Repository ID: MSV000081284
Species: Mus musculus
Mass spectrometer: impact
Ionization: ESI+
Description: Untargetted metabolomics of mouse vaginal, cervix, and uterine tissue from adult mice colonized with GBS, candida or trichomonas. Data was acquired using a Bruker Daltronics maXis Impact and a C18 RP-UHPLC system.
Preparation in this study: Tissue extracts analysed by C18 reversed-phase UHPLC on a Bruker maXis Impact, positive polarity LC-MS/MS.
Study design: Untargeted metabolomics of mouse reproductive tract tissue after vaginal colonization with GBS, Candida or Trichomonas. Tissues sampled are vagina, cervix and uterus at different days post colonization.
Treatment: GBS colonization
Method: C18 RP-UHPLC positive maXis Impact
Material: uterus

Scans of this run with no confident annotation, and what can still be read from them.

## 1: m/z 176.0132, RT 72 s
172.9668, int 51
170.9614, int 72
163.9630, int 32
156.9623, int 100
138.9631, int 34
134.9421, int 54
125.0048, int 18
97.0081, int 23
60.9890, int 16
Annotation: Reads as inorganic or metal-containing ion.

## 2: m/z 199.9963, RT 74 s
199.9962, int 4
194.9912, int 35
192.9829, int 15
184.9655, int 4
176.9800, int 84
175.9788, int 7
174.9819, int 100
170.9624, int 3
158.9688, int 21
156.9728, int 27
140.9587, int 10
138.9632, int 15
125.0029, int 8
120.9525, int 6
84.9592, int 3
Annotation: Reads as inorganic or metal-containing ion.

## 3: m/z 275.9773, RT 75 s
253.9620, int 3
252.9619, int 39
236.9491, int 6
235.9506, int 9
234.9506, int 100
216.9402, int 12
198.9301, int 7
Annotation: Reads as inorganic or metal-containing ion.
